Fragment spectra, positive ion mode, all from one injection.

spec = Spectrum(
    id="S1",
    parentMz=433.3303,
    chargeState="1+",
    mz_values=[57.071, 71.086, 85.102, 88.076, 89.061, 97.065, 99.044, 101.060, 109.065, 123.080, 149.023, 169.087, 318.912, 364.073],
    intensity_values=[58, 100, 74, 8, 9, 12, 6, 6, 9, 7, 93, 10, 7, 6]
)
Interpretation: Likely formula C27H44O4 ([M+H]+, ion C27H45O4+). Confidence 0.90. It comes off at 10.5 min. Collision energy 30.
Peak formulas, by exact mass: 169.087 C9H13O3+; 149.023 C8H5O3+; 123.080 C8H11O+; 109.065 C7H9O+; 101.060 C5H9O2+; 99.044 C5H7O2+; 97.065 C6H9O+; 85.102 C6H13+; 71.086 C5H11+; 57.071 C4H9+
Candidates for C27H44O4 [M+H]+, with the chance of each: CC(C)CCCCCCCOC(=O)c1ccccc1C(=O)OCCCCCCC(C)C: 14%; 2-O-decyl 1-O-nonyl benzene-1,2-dicarboxylate, CCCCCCCCCCOC(=O)c1ccccc1C(=O)OCCCCCCCCC: 9%; not listed: 77%

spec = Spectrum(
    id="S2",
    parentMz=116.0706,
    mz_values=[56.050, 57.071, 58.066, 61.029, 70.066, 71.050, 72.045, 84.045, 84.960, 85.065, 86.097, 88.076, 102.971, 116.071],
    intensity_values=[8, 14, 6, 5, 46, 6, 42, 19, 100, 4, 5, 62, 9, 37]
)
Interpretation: Likely formula C5H9NO2 ([M+H]+, ion C5H10NO2+). Confidence 0.90. It comes off at 10.7 min. Collision energy 30.
Peak formulas, by exact mass: 116.071 C5H10NO2+ precursor; 88.076 C4H10NO+; 84.045 C4H6NO+; 72.045 C3H6NO+; 71.050 C4H7O+; 70.066 C4H8N+; 61.029 C2H5O2+; 58.066 C3H8N+; 57.071 C4H9+; 56.050 C3H6N+

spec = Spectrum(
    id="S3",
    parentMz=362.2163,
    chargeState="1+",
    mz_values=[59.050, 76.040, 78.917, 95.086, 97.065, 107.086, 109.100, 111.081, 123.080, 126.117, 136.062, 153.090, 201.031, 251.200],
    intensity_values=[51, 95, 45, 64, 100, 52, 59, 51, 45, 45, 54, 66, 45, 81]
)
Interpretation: Ion formula probably C17H32NO7+. Confidence 0.79. It comes off at 10.7 min. Collision energy 30.
Peak formulas, by exact mass: 123.080 C8H11O+; 111.081 C7H11O+; 107.086 C8H11+; 97.065 C6H9O+; 95.086 C7H11+; 76.040 C2H6NO2+; 59.050 C3H7O+
Candidates for C17H28O7 [M+NH4]+, with the chance of each: Monic acid A, CC(=CC(=O)O)CC1OCC(CC2OC2C(C)C(C)O)C(O)C1O: 13%; not listed: 87%

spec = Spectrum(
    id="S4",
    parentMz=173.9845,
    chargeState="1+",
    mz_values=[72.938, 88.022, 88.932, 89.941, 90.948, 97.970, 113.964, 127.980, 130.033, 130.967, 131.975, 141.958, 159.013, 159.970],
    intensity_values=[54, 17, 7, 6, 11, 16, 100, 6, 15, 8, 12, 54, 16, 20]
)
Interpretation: Reads as inorganic or metal-containing ion. Confidence 0.80. It comes off at 10.6 min. Collision energy 30.

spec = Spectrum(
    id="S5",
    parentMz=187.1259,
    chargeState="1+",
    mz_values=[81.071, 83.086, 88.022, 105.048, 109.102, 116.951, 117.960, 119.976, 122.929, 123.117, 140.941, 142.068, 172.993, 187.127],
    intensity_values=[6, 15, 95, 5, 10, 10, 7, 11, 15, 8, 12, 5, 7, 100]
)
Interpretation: [M+H]+ of C9H18N2S; best candidate, uncertain: 3-cyclohexyl-1,1-dimethylthiourea, CN(C)C(=S)NC1CCCCC1. Confidence 0.60. It comes off at 10.7 min. Collision energy 30.
Peak formulas, by exact mass: 187.127 C9H19N2S+ precursor; 123.117 C9H15+; 109.102 C8H13+; 105.048 C3H9N2S+; 88.022 C3H6NS+; 83.086 C6H11+; 81.071 C6H9+
Candidates for C9H18N2S [M+H]+, with the chance of each: 3-cyclohexyl-1,1-dimethylthiourea, CN(C)C(=S)NC1CCCCC1: 60%; not listed: 40%

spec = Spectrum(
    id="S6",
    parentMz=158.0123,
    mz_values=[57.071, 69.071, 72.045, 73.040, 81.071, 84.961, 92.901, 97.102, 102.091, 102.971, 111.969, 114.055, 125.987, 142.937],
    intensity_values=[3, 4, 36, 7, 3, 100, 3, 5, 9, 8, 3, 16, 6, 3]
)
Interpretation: Not annotated. It comes off at 10.7 min. Collision energy 30.

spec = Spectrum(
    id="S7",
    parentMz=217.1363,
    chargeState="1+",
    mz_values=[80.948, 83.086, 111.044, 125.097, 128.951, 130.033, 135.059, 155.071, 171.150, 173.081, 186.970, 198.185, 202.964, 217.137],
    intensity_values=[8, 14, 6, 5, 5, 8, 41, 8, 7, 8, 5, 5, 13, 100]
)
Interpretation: Fragments with one fitting formula: 171.150 C9H19N2O+, 125.097 C8H13O+, 83.086 C6H11+. It comes off at 10.5 min. Collision energy 30.

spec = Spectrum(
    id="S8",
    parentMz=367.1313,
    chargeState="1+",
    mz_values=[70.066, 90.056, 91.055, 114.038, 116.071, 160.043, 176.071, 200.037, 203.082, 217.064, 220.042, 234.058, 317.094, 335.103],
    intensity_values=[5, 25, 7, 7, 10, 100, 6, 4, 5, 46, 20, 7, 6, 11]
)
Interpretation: Likely COC(=O)C(NC(=O)Cc1ccccc1)C1NC(C(=O)O)C(C)(C)S1 (C17H22N2O5S, [M+H]+). Confidence 0.72. It comes off at 10.7 min. Collision energy 30.
Peak formulas, by exact mass: 234.058 C12H12NO2S+; 203.082 C11H11N2O2+; 176.071 C10H10NO2+; 160.043 C6H10NO2S+; 116.071 C5H10NO2+; 114.038 C5H8NS+; 91.055 C7H7+ benzyl/tropylium; 90.056 C3H8NO2+; 70.066 C4H8N+
Candidates for C17H22N2O5S [M+H]+, with the chance of each: COC(=O)C(NC(=O)Cc1ccccc1)C1NC(C(=O)O)C(C)(C)S1: 72%; not listed: 28%

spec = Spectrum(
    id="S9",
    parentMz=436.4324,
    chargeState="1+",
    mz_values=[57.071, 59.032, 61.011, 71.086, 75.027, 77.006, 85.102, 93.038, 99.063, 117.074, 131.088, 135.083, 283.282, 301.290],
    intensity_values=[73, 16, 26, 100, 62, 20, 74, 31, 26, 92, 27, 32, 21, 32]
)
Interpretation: Fragments with one fitting formula: 85.102 C6H13+, 71.086 C5H11+. It comes off at 10.7 min. Collision energy 30.

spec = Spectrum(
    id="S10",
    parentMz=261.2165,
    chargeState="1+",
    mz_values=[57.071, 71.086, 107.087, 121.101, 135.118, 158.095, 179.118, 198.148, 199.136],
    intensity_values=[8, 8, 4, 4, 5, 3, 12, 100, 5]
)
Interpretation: Fragments with one fitting formula: 71.086 C5H11+. It comes off at 10.7 min. Collision energy 30.

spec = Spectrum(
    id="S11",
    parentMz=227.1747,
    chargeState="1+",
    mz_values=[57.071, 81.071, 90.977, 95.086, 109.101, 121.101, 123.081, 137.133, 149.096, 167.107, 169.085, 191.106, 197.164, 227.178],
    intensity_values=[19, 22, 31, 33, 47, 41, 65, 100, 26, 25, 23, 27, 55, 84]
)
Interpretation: Losses from the precursor: CH2O to 197.164. Fragments with one fitting formula: 137.133 C10H17+, 123.081 C8H11O+, 121.101 C9H13+, 109.101 C8H13+, 95.086 C7H11+, 81.071 C6H9+. It comes off at 10.5 min. Collision energy 30.

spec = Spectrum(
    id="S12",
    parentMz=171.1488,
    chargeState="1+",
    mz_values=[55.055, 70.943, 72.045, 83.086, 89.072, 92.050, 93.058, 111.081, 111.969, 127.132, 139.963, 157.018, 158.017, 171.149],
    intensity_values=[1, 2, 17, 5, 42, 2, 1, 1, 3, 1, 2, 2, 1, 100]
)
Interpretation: [M+H]+ of C9H18N2O; best candidate, uncertain: 3-Cyclohexyl-1,1-dimethylurea, CN(C)C(=O)NC1CCCCC1. Confidence 0.65. It comes off at 10.5 min. Collision energy 30.
Peak formulas, by exact mass: 171.149 C9H19N2O+ precursor; 89.072 C3H9N2O+; 83.086 C6H11+; 72.045 C3H6NO+
Candidates for C9H18N2O [M+H]+, with the chance of each: 3-Cyclohexyl-1,1-dimethylurea, CN(C)C(=O)NC1CCCCC1: 65%; not listed: 35%

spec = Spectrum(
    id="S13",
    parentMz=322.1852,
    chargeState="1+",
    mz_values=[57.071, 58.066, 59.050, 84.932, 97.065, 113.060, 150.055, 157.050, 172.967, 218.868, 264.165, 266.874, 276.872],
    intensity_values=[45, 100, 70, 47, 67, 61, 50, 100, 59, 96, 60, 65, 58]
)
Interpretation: Ion formula probably C14H28NO7+. A better scan would help confirm this. Confidence 0.72. It comes off at 10.7 min. Collision energy 30.
Peak formulas, by exact mass: 157.050 C7H9O4+; 150.055 C8H8NO2+; 113.060 C6H9O2+; 97.065 C6H9O+; 59.050 C3H7O+; 58.066 C3H8N+; 57.071 C4H9+

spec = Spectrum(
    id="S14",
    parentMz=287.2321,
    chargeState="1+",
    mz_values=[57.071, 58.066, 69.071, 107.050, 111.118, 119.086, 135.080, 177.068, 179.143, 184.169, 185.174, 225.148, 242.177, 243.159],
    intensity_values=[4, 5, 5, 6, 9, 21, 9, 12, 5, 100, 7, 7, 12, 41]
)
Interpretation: Fragments with one fitting formula: 111.118 C8H15+, 69.071 C5H9+. It comes off at 10.6 min. Collision energy 30.

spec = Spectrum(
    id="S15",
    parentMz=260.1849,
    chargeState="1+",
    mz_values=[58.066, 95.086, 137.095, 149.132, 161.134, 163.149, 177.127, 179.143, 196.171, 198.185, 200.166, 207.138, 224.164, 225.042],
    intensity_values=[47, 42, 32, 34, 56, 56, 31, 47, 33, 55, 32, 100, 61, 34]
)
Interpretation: Ion formula probably C13H26NO4+. Confidence 0.83. It comes off at 10.6 min. Collision energy 30.
Peak formulas, by exact mass: 207.138 C13H19O2+; 200.166 C11H22NO2+; 196.171 C12H22NO+; 163.149 C12H19+; 161.134 C12H17+; 149.132 C11H17+; 95.086 C7H11+; 58.066 C3H8N+

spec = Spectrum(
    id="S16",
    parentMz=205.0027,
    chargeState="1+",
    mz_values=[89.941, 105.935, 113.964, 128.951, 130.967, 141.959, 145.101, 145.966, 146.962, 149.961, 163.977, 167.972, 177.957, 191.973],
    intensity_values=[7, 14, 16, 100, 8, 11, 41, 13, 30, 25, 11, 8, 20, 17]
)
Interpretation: Reads as inorganic or metal-containing ion. Confidence 0.80. It comes off at 10.7 min. Collision energy 30.

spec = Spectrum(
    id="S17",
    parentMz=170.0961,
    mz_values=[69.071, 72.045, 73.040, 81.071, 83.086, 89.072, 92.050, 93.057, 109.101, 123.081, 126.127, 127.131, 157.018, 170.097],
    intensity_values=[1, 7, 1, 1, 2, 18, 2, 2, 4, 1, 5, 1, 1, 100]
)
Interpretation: Ion formula probably C12H12N+. It comes off at 10.6 min. Collision energy 30.

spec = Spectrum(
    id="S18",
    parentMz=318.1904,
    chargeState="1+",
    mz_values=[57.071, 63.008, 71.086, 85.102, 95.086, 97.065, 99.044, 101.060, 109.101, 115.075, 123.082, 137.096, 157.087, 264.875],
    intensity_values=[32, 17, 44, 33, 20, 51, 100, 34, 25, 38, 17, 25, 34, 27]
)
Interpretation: Ion formula probably C15H28NO6+. Confidence 0.70. It comes off at 10.5 min. Collision energy 30.
Peak formulas, by exact mass: 157.087 C8H13O3+; 137.096 C9H13O+; 123.082 C8H11O+; 115.075 C6H11O2+; 109.101 C8H13+; 101.060 C5H9O2+; 99.044 C5H7O2+; 97.065 C6H9O+; 95.086 C7H11+; 85.102 C6H13+; 71.086 C5H11+; 63.008 CH3O3+; 57.071 C4H9+

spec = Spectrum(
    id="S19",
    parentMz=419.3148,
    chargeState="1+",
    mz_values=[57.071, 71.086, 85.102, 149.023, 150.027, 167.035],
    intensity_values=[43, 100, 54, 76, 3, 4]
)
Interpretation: Fragments with one fitting formula: 85.102 C6H13+, 71.086 C5H11+. It comes off at 10.7 min. Collision energy 30.

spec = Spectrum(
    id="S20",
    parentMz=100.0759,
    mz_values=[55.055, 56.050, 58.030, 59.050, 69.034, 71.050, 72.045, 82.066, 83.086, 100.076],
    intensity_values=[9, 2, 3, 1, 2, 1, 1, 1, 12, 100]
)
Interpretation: Ion formula probably C5H10NO+. Confidence 0.85. It comes off at 10.7 min. Collision energy 30.
Peak formulas, by exact mass: 100.076 C5H10NO+ precursor; 82.066 C5H8N+; 72.045 C3H6NO+; 71.050 C4H7O+; 69.034 C4H5O+; 59.050 C3H7O+; 58.030 C2H4NO+; 56.050 C3H6N+; 55.055 C4H7+

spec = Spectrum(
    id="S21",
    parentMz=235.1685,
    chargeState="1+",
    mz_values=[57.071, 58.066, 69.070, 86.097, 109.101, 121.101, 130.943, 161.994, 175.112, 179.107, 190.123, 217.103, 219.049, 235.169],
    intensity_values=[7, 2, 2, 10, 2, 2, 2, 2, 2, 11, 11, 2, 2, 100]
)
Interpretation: Losses from the precursor: C4H8 to 179.107. Fragments with one fitting formula: 121.101 C9H13+, 109.101 C8H13+, 69.070 C5H9+, 58.066 C3H8N+, 57.071 C4H9+. It comes off at 10.6 min. Collision energy 30.

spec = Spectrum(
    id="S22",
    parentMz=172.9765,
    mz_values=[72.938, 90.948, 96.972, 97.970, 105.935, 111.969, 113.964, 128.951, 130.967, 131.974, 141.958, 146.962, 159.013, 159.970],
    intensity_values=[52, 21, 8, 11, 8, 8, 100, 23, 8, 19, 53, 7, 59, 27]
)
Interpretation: Reads as inorganic or metal-containing ion. Confidence 0.80. It comes off at 10.7 min. Collision energy 30.

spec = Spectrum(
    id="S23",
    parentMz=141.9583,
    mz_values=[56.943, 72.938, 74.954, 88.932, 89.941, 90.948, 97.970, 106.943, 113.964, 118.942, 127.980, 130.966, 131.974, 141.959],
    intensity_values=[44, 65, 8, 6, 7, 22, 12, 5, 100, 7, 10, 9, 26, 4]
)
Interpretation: Reads as inorganic or metal-containing ion. Confidence 0.80. It comes off at 10.5 min. Collision energy 30.

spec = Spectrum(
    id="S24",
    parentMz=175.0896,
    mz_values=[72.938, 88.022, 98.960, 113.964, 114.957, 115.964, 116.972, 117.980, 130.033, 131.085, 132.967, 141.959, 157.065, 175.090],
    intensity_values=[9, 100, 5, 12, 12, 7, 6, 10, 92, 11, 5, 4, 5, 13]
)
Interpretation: [M+H]+ of C7H14N2OS; best candidate, uncertain: N,N-dimethylmorpholine-4-carbothioamide, CN(C)C(=S)N1CCOCC1. Confidence 0.54. It comes off at 10.6 min. Collision energy 30.
Peak formulas, by exact mass: 175.090 C7H15N2OS+ precursor; 130.033 C5H8NOS+; 88.022 C3H6NS+
Candidates for C7H14N2OS [M+H]+, with the chance of each: N,N-dimethylmorpholine-4-carbothioamide, CN(C)C(=S)N1CCOCC1: 54%; not listed: 46%

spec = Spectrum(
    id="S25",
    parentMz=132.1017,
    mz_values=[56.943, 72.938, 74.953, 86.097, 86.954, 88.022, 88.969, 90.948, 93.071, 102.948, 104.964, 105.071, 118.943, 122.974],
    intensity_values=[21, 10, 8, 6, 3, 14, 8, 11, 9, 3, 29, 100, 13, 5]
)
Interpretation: Composition C6H14NO2+; not identified further. Much of the strong signal is not assigned to this ion. It comes off at 10.7 min. Collision energy 30.

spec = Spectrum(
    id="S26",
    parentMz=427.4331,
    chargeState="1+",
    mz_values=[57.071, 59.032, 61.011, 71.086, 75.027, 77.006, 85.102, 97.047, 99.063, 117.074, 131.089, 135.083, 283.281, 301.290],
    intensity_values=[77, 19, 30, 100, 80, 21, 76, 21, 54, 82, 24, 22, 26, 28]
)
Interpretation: Fragments with one fitting formula: 85.102 C6H13+, 71.086 C5H11+. It comes off at 10.8 min. Collision energy 30.

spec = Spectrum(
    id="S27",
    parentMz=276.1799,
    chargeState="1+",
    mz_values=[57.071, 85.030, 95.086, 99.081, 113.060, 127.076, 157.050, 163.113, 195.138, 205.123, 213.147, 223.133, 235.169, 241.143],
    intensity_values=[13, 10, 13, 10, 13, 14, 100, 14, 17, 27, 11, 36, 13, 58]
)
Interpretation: Likely formula C13H22O5 ([M+NH4]+, ion C13H26NO5+). It comes off at 10.8 min. Collision energy 30.

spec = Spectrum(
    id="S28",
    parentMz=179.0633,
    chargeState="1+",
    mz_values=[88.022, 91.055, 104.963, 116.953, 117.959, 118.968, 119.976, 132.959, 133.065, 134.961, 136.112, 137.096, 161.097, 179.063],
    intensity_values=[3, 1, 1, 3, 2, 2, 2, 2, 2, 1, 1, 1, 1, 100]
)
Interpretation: Reads as inorganic or metal-containing ion. A better scan would help confirm this. Confidence 0.78. It comes off at 10.5 min. Collision energy 30.

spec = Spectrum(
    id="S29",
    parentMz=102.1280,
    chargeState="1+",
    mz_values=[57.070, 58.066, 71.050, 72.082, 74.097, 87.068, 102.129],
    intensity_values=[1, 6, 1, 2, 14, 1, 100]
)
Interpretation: Likely Triethylamine, CCN(CC)CC (C6H15N, [M+H]+). Confidence 0.77. It comes off at 10.6 min. Collision energy 30.
Peak formulas, by exact mass: 102.129 C6H16N+ precursor; 74.097 C4H12N+; 72.082 C4H10N+; 58.066 C3H8N+; 57.070 C4H9+
Candidates for C6H15N [M+H]+, with the chance of each: Triethylamine, CCN(CC)CC: 77%; not listed: 23%

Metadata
Organism or sample type: Homo sapiens
Mass spectrometer: Agilent 6545 QTOF
Extract: 80% methanol
Strain: MDA-MB-231
Material: breast cancer cells
Genotype: KDM2B knockdown (shKDM2B)
Run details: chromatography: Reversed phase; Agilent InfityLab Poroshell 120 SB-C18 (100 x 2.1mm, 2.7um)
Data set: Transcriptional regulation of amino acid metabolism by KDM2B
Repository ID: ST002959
